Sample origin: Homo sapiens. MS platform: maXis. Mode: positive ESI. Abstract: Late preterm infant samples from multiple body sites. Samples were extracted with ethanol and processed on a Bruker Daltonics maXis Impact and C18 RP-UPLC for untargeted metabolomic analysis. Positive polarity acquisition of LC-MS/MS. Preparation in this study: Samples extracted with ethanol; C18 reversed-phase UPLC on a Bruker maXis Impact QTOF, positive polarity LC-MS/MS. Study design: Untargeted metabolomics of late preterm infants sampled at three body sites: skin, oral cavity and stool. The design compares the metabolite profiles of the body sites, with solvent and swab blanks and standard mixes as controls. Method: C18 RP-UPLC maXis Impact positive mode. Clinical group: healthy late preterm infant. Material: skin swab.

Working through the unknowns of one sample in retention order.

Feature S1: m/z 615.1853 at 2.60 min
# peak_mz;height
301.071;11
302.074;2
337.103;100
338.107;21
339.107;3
Ion formula probably C26H40NaO11S2+. Another ion of the same compound would help confirm this. Confidence 0.61.

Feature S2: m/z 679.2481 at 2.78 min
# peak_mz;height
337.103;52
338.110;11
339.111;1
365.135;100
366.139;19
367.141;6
Formula candidates: C29H43O18+, score 0.29. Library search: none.

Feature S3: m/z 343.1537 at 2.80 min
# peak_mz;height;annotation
95.050;5;C6H7O+
105.033;97;C7H5O+
106.037;10;
163.075;100;C10H11O2+
164.077;7;
181.048;11;C9H9O4+
211.070;6;
242.776;6;
Tentatively Di(propylene glycol) dibenzoate, CC(COCC(C)OC(=O)c1ccccc1)OC(=O)c1ccccc1 (C20H22O5, [M+H]+). Likely class: Benzene and substituted derivatives. Confidence 0.60.
Structure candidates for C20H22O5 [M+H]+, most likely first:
  0.60 Di(propylene glycol) dibenzoate, CC(COCC(C)OC(=O)c1ccccc1)OC(=O)c1ccccc1
  0.11 2-(2-benzoyloxypropoxy)propyl benzoate, CC(COC(=O)c1ccccc1)OCC(C)OC(=O)c1ccccc1
  0.10 3-(3-benzoyloxypropoxy)propyl benzoate, O=C(OCCCOCCCOC(=O)c1ccccc1)c1ccccc1
  0.09 2-(1-benzoyloxypropan-2-yloxy)propyl benzoate, CC(COC(=O)c1ccccc1)OC(C)COC(=O)c1ccccc1
  0.10 other

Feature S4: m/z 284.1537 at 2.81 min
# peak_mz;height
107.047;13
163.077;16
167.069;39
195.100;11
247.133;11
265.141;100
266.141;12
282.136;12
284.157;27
Ion formula probably C13H24NaO5+. The selected precursor is its M+1 isotope peak. Confidence 0.64.

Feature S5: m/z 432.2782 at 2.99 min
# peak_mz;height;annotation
89.058;55;C4H9O2+ (piece *CCOCCO)
133.085;100;C6H13O3+ (piece *CCOCCOCCO)
134.090;6;
177.111;33;C8H17O4+ (piece *CCOCCOCCOCCO)
231.052;11;
247.028;5;
249.063;15;
250.068;5;
273.099;5;
371.222;6;
415.253;21;C18H39O10+ loss of NH3
416.257;6;
Likely Nonaethylene glycol, OCCOCCOCCOCCOCCOCCOCCOCCOCCO (C18H38O10, [M+NH4]+). Likely class: Organooxygen compounds. Confidence 0.85.
Structure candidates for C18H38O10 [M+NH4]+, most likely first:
  0.85 Nonaethylene glycol, OCCOCCOCCOCCOCCOCCOCCOCCOCCO
  0.15 other

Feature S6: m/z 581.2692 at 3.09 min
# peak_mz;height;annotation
181.051;8;C9H9O4+
265.139;22;C13H22NaO4+
266.147;4;
267.155;100;C13H24NaO4+
268.161;18;
283.152;3;
297.172;3;
323.142;5;
337.104;83;
337.161;4;C16H26NaO6+
338.107;19;
339.143;3;
339.178;6;
365.127;8;C18H21O8+
C31H42NaO9+; most likely C31H42O9 as [M+Na]+. No structure assigned. This scan alone may not settle the call. Confidence 0.72.

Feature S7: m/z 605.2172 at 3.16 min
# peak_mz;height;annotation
249.112;8;
250.114;5;
251.114;2;
291.119;12;
292.122;2;
337.105;4;C18H18NaO5+
365.137;6;C20H22NaO5+
445.181;2;C22H30NaO8+
495.150;3;
496.158;1;
521.182;1;
590.185;2;
602.211;2;
605.217;100;C28H38NaO13+ precursor
Tentatively COc1cc(C2c3c(cc(OC)c(OC)c3O)CC(CO)C2COC2OC(CO)C(O)C(O)C2O)cc(OC)c1O or a related isomer (C28H38O13, [M+Na]+). Confidence 0.52.
Structure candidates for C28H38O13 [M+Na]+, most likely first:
  0.30 Lyoniresinol 9'-glucoside, COc1cc(C2c3c(cc(OC)c(O)c3OC)CC(CO)C2COC2OC(CO)C(O)C(O)C2O)cc(OC)c1O
  0.13 Lyoniresinol 9-glucoside, COc1cc(C2c3c(cc(OC)c(O)c3OC)CC(COC3OC(CO)C(O)C(O)C3O)C2CO)cc(OC)c1O
  0.08 COc1cc(C2c3c(cc(OC)c(OC)c3O)CC(CO)C2COC2OC(CO)C(O)C(O)C2O)cc(OC)c1O
  0.08 COc1cc(C2c3cc(OC)c(OC4OC(CO)C(O)C(O)C4O)c(OC)c3CC(CO)C2CO)cc(OC)c1O
  0.41 other

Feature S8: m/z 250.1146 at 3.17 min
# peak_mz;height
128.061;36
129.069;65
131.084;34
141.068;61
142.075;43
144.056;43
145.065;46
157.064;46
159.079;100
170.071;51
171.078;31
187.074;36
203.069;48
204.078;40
Ion formula probably C14H17O4+. The selected precursor is its M+1 isotope peak. Confidence 0.83.

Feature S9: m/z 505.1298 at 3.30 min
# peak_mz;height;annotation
162.029;6;
163.032;3;
181.048;31;
182.055;4;
220.031;5;
265.142;4;
267.160;4;
291.038;6;C10H11O10+
307.151;3;
337.103;3;C18H18NaO5+
341.055;3;
365.089;6;
505.131;100;C22H26NaO12+ precursor
C22H26NaO12+; most likely C22H26O12 as [M+Na]+. No structure assigned. Confidence 0.72.
Structure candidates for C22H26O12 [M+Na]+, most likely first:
  0.11 4-Hydroxy-2-methoxyphenol 1-O-(6-O-syringoyl)glucoside, COc1cc(O)ccc1OC1OC(COC(=O)c2cc(OC)c(O)c(OC)c2)C(O)C(O)C1O
  0.10 COc1cc(OC2OC(COC(=O)c3cc(OC)c(O)c(OC)c3)C(O)C(O)C2O)ccc1O
  0.79 other

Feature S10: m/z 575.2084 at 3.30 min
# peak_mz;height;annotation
181.049;8;
233.081;6;
249.113;8;
261.108;4;C13H18NaO4+
263.125;3;C13H20NaO4+
265.139;6;C13H22NaO4+
337.102;15;C18H18NaO5+
338.113;2;
365.135;8;C20H22NaO5+
366.142;3;
443.165;3;C22H28NaO8+
495.155;3;C23H27O12+ loss of C4H9Na
572.316;6;
575.208;100;C27H36NaO12+ precursor
[M+Na]+ of C27H36O12; probably Lyoniside, COc1cc(C2c3c(cc(OC)c(O)c3OC)CC(CO)C2COC2OCC(O)C(O)C2O)cc(OC)c1O or a near isomer. This scan alone may not settle the call. Confidence 0.74.
Structure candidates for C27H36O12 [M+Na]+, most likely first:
  0.23 Lyoniside, COc1cc(C2c3c(cc(OC)c(O)c3OC)CC(CO)C2COC2OCC(O)C(O)C2O)cc(OC)c1O
  0.04 COc1cc(C2c3c(cc(OC)c(OC4OCC(O)C(O)C4O)c3OC)CC(CO)C2CO)cc(OC)c1O
  0.73 other

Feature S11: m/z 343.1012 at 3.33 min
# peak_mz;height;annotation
97.026;3;
105.033;34;C7H5O+
140.045;15;
153.054;9;C8H9O3+
155.069;6;C8H11O3+
163.075;44;C10H11O2+
164.078;5;
171.066;3;
181.049;100;C9H9O4+
182.053;10;
225.111;4;C12H17O4+
237.026;3;
267.159;4;
341.192;7;
Tentatively COc1cc(C(=O)OCC2OC(O)C(O)C(O)C2O)cc(OC)c1O or a related isomer (C15H20O10, [M+H-H2O]+). Confidence 0.51.
Structure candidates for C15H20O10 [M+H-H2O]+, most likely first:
  0.42 COc1cc(C(=O)OCC2OC(O)C(O)C(O)C2O)cc(OC)c1O
  0.08 Benzoic acid + 1O, 2MeO, O-Hex, COc1cc(C(=O)OC2OC(CO)C(O)C(O)C2O)cc(OC)c1O
  0.03 COc1cc(C(=O)OC2C(O)OC(CO)C(O)C2O)cc(OC)c1O
  0.03 COc1cc(C(=O)OC2C(O)C(O)OC(CO)C2O)cc(OC)c1O (in silico)
  0.44 other

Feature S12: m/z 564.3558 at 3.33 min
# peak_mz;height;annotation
89.059;49;C4H9O2+ (piece *CCOCCO)
133.085;96;C6H13O3+ (piece *CCOCCOCCO)
177.111;35;C8H17O4+ (piece *CCOCCOCCOCCO)
181.051;11;C9H9O4+
249.112;100;C14H17O4+
251.123;11;
267.157;59;C15H23O4+
307.154;12;C17H23O5+
319.106;25;
321.128;19;
323.144;15;
337.102;67;C9H21O13+
338.104;9;
547.330;23;C24H51O13+ loss of NH3
Likely dodecaethylene glycol, OCCOCCOCCOCCOCCOCCOCCOCCOCCOCCOCCOCCO (C24H50O13, [M+NH4]+). Likely class: Organooxygen compounds. Confidence 0.82.
Structure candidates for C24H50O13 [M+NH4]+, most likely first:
  0.82 dodecaethylene glycol, OCCOCCOCCOCCOCCOCCOCCOCCOCCOCCOCCOCCO
  0.18 other

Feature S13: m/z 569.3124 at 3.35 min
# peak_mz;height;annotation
137.060;1;C8H9O2+
181.051;1;
187.073;1;
189.089;1;
219.098;1;
249.111;18;
250.117;2;
267.157;4;
268.160;1;
301.134;1;
323.144;3;
329.132;1;
337.105;1;
569.312;100;C24H50NaO13+ precursor
Likely dodecaethylene glycol, OCCOCCOCCOCCOCCOCCOCCOCCOCCOCCOCCOCCO (C24H50O13, [M+Na]+). Another ion of the same compound would help confirm this. Confidence 0.75.

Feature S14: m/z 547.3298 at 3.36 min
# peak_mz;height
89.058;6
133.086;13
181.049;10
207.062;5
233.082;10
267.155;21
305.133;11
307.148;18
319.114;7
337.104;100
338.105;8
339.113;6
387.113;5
Composition C24H51O13+; not identified further. Much of the strong signal is not assigned to this ion.

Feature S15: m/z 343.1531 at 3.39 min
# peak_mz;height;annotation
105.033;100;C7H5O+
123.044;6;C7H7O2+
137.058;13;C8H9O2+
140.047;9;
163.038;6;C9H7O3+
163.076;88;C10H11O2+
164.081;12;
177.086;7;
181.050;84;C9H9O4+
182.054;12;
195.102;7;C11H15O3+
299.093;9;C17H15O5+ loss of C3H8
341.150;7;
341.189;8;
Tentatively Di(propylene glycol) dibenzoate, CC(COCC(C)OC(=O)c1ccccc1)OC(=O)c1ccccc1 (C20H22O5, [M+H]+). Likely class: Benzene and substituted derivatives. Confidence 0.52.
Structure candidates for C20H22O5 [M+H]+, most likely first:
  0.52 Di(propylene glycol) dibenzoate, CC(COCC(C)OC(=O)c1ccccc1)OC(=O)c1ccccc1
  0.13 2-(2-benzoyloxypropoxy)propyl benzoate, CC(COC(=O)c1ccccc1)OCC(C)OC(=O)c1ccccc1
  0.12 3-(3-benzoyloxypropoxy)propyl benzoate, O=C(OCCCOCCCOC(=O)c1ccccc1)c1ccccc1
  0.06 3-(2-benzoyloxypropoxy)propyl benzoate, CC(COCCCOC(=O)c1ccccc1)OC(=O)c1ccccc1
  0.17 other

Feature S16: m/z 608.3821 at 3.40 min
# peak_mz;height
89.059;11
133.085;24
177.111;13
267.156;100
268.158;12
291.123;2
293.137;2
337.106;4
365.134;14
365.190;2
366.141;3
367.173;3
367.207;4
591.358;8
Ion formula probably C26H58NO14+. Much of the strong signal is not assigned to this ion.

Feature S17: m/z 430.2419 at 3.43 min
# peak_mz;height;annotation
81.069;4;
84.079;3;
102.092;5;C5H12NO+
115.037;10;
123.116;15;C9H15+
159.064;28;C7H11O4+ (piece *CCOC(=O)CCC(=O)OC)
176.090;5;
216.122;100;C10H18NO4+
217.124;12;
242.137;8;C12H20NO4+
245.067;3;
263.077;3;
301.131;3;
430.242;17;C21H36NO8+ precursor
Likely COC(=O)CCC(=O)OCCN1C(C)(C)CC(OC(=O)CCC(=O)OC)CC1(C)C (C21H35NO8, [M+H]+). Likely class: Carboxylic acids and derivatives. Confidence 0.78.
Structure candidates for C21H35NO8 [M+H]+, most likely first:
  0.78 COC(=O)CCC(=O)OCCN1C(C)(C)CC(OC(=O)CCC(=O)OC)CC1(C)C
  0.22 other

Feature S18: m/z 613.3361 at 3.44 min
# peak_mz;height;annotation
181.049;3;
245.068;5;C10H13O7+
263.080;6;
267.154;17;
268.158;8;
285.126;4;
301.095;13;C13H17O8+
319.104;26;
337.106;5;
349.159;3;
351.177;8;
367.172;4;
367.198;3;C16H31O9+
613.337;100;C26H54NaO14+ precursor
Likely HO-PEG13-OH, OCCOCCOCCOCCOCCOCCOCCOCCOCCOCCOCCOCCOCCO (C26H54O14, [M+Na]+). Another ion of the same compound would help confirm this. Confidence 0.80.

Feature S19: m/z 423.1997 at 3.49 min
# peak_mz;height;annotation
131.050;3;
133.064;3;
145.064;2;
151.075;2;
161.059;5;C10H9O2+
163.075;7;C10H11O2+
167.070;100;C9H11O3+
168.073;11;
181.085;5;C10H13O3+
187.075;3;
193.085;11;C11H13O3+
201.090;2;
219.101;3;
233.117;3;
Tentatively 5,5'-Dimethoxysecoisolariciresinol, COc1cc(CC(CO)C(CO)Cc2cc(OC)c(O)c(OC)c2)cc(OC)c1O (C22H30O8, [M+H]+). Likely class: Dibenzylbutane lignans. Confidence 0.55.
Structure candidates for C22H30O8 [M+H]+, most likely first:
  0.55 5,5'-Dimethoxysecoisolariciresinol, COc1cc(CC(CO)C(CO)Cc2cc(OC)c(O)c(OC)c2)cc(OC)c1O
  0.04 COc1cc(CC(O)C(O)CC(O)CCc2cc(OC)c(O)c(OC)c2)ccc1O
  0.41 other

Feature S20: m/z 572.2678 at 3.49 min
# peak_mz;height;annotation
163.075;11;C10H11O2+
167.070;100;C9H11O3+
168.075;11;
181.084;9;
193.086;20;C11H13O3+
219.101;6;C13H15O3+
233.117;7;C14H17O3+
237.114;7;C13H17O4+
307.152;7;
337.101;16;
355.152;19;
365.136;6;
387.179;16;
405.191;15;C22H29O7+
Tentatively Ssioriside, COc1cc(CC(CO)C(COC2OCC(O)C(O)C2O)Cc2cc(OC)c(O)c(OC)c2)cc(OC)c1O or a related isomer (C27H38O12, [M+NH4]+). Likely class: Lignan glycosides. Confidence 0.65.
Structure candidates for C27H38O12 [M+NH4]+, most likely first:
  0.65 Ssioriside, COc1cc(CC(CO)C(COC2OCC(O)C(O)C2O)Cc2cc(OC)c(O)c(OC)c2)cc(OC)c1O
  0.35 other

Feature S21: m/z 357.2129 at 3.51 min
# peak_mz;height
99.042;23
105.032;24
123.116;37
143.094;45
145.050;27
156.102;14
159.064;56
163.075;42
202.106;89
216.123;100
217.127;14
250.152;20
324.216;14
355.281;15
Likely magnesium adduct ion: MgC17H34N2O2Cl+. Confidence 0.51.

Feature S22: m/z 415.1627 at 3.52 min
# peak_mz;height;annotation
171.032;3;
173.059;3;
189.044;5;
205.086;3;
209.048;6;
217.083;3;
227.058;29;C10H11O6+
245.069;85;
246.073;8;
263.079;100;C10H15O8+
264.083;9;
265.084;3;
281.089;7;C10H17O9+
415.163;9;C19H27O10+ precursor
Ion formula probably C19H27O10+. Possibly formed in the source. Confidence 0.55.

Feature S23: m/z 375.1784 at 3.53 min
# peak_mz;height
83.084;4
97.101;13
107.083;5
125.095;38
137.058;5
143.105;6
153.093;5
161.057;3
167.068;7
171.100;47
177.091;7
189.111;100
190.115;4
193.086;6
By mass alone: 97.101 C7H13+. No formula scored well. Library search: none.

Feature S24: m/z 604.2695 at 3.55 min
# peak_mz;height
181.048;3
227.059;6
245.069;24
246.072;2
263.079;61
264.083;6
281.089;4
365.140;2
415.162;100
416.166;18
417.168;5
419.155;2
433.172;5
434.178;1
C30H39N5NaO7+; most likely C30H39N5O7 as [M+Na]+. No structure assigned. Another ion of the same compound would help confirm this. Confidence 0.71.

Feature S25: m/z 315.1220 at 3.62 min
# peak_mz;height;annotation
105.032;34;C7H5O+ benzoyl
106.036;3;
107.048;16;C7H7O+ (piece *C(=O)c1ccccc1)
121.064;2;
133.062;4;
145.067;2;
147.080;3;
149.059;100;C9H9O2+ (piece *CCOC(=O)c1ccccc1)
150.063;10;
187.111;2;
211.075;1;
227.057;2;
245.073;1;
263.080;2;
Likely Diethylene glycol dibenzoate, O=C(OCCOCCOC(=O)c1ccccc1)c1ccccc1 (C18H18O5, [M+H]+). This scan alone may not settle the call. Confidence 0.77.
Structure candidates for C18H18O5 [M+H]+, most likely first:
  0.77 Diethylene glycol dibenzoate, O=C(OCCOCCOC(=O)c1ccccc1)c1ccccc1
  0.23 other

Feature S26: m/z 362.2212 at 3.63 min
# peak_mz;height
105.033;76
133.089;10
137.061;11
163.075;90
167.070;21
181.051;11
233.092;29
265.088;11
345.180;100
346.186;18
Formula candidates: C17H32NO7+, score 0.13. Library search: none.

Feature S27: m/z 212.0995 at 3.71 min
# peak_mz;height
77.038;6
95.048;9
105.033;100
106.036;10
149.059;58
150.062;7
Likely 2-(2-Hydroxyethoxy)ethyl benzoate, O=C(OCCOCCO)c1ccccc1 (C11H14O4, [M+H]+). Likely class: Benzene and substituted derivatives. The selected precursor is its M+1 isotope peak. Confidence 0.71.

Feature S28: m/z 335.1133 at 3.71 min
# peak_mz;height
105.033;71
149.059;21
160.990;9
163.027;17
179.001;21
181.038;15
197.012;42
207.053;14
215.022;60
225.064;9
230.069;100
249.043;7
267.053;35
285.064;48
Likely metal adduct ion. Confidence 0.52.

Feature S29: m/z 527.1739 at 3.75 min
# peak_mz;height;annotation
140.046;3;
153.054;10;C8H9O3+
154.061;3;
155.070;4;C8H11O3+
181.049;100;C9H9O4+
182.052;9;
183.055;1;
185.080;20;C9H13O4+
186.085;3;
199.061;5;C9H11O5+
319.148;1;
325.090;7;C15H17O8+
326.091;2;
343.101;2;
Tentatively COc1cc(C(=O)OCC2OC(Oc3cc(OC)c(OC)c(OC)c3)C(O)C(O)C2O)cc(OC)c1O or a related isomer (C24H30O13, [M+H]+). Likely class: Tannins. Confidence 0.53.
Structure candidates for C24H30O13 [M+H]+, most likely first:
  0.12 COc1cc(C(=O)OCC2OC(Oc3cc(OC)c(OC)c(OC)c3)C(O)C(O)C2O)cc(OC)c1O
  0.04 COc1cc(OC)c(OC2OC(COC(=O)c3cc(OC)c(O)c(OC)c3)C(O)C(O)C2O)c(OC)c1 (in silico)
  0.84 other
